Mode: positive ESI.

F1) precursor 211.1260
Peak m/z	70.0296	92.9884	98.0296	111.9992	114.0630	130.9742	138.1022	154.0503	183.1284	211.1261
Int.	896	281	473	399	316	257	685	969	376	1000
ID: No confident formula. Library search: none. RT = 2.0 min

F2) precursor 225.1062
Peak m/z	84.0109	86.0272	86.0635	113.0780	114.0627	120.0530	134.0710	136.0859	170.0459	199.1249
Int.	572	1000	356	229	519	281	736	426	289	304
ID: No confident formula. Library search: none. RT = 1.3 min

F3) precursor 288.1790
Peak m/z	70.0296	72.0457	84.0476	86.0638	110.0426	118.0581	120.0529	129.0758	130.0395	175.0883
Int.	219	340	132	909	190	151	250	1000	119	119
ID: Reads as magnesium adduct ion (MgC11H26N3O4+). RT = 2.4 min

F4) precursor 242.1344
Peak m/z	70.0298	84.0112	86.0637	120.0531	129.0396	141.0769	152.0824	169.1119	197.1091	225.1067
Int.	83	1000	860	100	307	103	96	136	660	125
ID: Mass differences fit NH3 to 225.1067. Small ions: 141.0769 C5H9N4O+. No confident formula. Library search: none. RT = 1.2 min

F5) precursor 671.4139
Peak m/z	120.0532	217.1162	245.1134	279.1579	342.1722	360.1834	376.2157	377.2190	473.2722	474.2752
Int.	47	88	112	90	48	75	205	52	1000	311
ion	-	-	C10H17N2O5+	-	C21H20N5+	-	C24H28N2O2+•	-	C20H37N6O7+	-
ID: Tentative composition C35H55N6O7+. The call may need more than this one scan. RT = 3.4 min

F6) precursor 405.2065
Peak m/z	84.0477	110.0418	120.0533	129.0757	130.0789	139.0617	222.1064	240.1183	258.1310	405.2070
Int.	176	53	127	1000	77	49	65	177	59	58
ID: Reads as magnesium adduct ion (MgC14H34N2O8Na+). RT = 2.2 min

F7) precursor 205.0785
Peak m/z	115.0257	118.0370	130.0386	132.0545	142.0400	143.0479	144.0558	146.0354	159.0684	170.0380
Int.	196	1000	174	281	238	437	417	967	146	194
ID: No confident formula. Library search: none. RT = 0.7 min

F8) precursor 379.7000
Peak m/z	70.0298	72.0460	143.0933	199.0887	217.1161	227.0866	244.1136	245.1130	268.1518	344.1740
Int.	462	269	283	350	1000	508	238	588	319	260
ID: No confident formula. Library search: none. RT = 3.2 min

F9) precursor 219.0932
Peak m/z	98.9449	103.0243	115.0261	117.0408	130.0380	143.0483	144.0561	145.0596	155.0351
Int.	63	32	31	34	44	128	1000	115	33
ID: Reads as inorganic or metal-containing ion. A better scan would help confirm this. RT = 1.7 min

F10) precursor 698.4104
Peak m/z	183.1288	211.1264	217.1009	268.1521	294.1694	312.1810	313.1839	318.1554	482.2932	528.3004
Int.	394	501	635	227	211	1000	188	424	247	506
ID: No confident formula. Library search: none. RT = 2.7 min

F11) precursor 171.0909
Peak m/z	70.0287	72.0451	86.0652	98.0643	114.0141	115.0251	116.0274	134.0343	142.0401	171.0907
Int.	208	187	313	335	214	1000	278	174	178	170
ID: No confident formula. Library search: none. RT = 1.0 min

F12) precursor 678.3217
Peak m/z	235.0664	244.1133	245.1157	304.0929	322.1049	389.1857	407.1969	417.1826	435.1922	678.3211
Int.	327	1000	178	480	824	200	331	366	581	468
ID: Candidate ion formulas, none certain: C37H48N3O7S+ 0.29. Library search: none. RT = 2.0 min

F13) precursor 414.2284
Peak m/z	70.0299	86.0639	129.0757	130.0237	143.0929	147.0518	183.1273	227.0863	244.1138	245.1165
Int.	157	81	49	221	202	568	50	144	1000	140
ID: Reads as magnesium adduct ion (MgC18H36N3O4S+). RT = 1.3 min

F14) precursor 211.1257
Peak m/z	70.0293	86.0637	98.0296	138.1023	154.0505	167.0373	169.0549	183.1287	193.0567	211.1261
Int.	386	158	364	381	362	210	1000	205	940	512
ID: No confident formula. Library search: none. RT = 4.0 min

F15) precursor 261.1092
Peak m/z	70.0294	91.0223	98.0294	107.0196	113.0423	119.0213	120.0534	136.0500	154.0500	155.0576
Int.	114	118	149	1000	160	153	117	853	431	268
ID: Small ions: 154.0500 C7H8NO3+, 136.0500 C6H6N3O+. No confident formula. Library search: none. RT = 1.5 min

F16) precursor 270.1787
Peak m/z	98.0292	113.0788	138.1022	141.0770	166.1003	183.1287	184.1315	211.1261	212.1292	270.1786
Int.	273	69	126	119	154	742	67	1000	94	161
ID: No confident formula. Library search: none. RT = 0.9 min

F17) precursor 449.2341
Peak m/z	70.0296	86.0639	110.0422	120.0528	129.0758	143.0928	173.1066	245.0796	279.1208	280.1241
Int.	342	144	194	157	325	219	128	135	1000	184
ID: Small ions: 143.0928 C5H11N4O+. No confident formula. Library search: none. RT = 2.5 min

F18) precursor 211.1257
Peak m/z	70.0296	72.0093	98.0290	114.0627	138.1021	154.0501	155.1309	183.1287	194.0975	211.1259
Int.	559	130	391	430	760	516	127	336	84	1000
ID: No confident formula. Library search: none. RT = 2.7 min

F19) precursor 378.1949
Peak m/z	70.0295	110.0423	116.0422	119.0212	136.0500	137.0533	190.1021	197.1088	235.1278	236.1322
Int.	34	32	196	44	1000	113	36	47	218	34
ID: Reads as magnesium adduct ion (MgC11H31N4O7Na+). RT = 1.9 min

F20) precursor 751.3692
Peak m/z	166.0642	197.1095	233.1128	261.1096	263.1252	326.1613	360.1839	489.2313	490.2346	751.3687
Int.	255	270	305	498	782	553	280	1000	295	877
ion	C12H8N+	-	C9H17N2O5+	C11H13N6O2+	C11H15N6O2+	C17H20N5O2+	-	C19H33N6O9+	-	precursor
ID: Tentative composition C38H51N6O10+. The call may need more than this one scan. RT = 3.1 min.
Ranked candidates for C38H50N6O10 [M+H]+: CC(C)C(NC(=O)C1CCCN1C(=O)C(N)Cc1ccc(O)cc1)C(=O)NC(CCC(=O)O)C(=O)N1CCCC1C(=O)NC(Cc1ccccc1)C(=O)O: 42% | other: 58%

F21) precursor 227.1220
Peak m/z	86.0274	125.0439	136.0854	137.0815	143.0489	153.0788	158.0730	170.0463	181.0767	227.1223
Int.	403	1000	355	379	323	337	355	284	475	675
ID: No confident formula. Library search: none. RT = 2.0 min

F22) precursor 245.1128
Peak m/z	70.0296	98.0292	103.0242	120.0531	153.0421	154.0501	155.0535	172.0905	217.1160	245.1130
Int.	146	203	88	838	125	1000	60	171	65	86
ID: Mass differences fit C3H9NO2 to 154.0501. Small ions: 154.0501 C7H8NO3+. No confident formula. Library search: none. RT = 2.9 min

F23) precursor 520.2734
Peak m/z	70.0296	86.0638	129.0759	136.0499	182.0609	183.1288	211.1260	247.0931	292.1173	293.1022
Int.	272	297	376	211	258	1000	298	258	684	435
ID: No confident formula. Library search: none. RT = 2.5 min

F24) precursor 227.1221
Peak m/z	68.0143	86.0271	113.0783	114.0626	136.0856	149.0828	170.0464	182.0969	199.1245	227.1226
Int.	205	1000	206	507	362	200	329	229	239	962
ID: Possibly a dimer of the ion at 114.0626. No confident formula. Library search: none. RT = 1.4 min

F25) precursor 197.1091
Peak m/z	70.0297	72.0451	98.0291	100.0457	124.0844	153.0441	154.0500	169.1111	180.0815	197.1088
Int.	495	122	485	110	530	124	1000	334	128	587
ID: Mass differences fit NH3 to 180.0815. No confident formula. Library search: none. RT = 4.1 min

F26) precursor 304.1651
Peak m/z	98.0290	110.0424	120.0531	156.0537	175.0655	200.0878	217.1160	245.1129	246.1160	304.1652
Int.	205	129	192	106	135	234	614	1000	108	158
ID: Reads as magnesium adduct ion (MgC14H29O3Cl+). RT = 1.0 min

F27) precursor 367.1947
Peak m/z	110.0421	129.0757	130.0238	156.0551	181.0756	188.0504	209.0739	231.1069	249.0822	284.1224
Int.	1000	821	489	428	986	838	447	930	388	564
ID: Small ions: 156.0551 C9H6N3+. No confident formula. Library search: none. RT = 1.0 min

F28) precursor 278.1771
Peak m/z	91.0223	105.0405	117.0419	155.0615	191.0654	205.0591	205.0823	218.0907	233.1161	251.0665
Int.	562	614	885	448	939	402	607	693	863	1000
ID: No confident formula. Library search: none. RT = 3.8 min

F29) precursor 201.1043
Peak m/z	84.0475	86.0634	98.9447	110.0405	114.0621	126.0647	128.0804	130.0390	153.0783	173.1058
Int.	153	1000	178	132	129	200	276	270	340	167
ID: Mass differences fit C3H9NO2 to 110.0405. No confident formula. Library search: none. RT = 0.7 min

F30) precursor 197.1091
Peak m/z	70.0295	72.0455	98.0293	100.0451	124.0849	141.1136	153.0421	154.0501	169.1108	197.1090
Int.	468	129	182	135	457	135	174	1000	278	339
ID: No confident formula. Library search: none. RT = 1.6 min

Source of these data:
Organism or sample type: Micrococcus sp.
MS platform: impact HD
Preparation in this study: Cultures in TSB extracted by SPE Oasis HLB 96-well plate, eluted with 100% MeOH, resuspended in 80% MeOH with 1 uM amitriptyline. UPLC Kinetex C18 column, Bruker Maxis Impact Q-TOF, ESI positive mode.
Setting: human skin isolate
Extract: SPE HLB, 100% MeOH elution
Material: culture extract of skin isolate
Medium: TSB
Study: Human Skin Microbiome Isolates
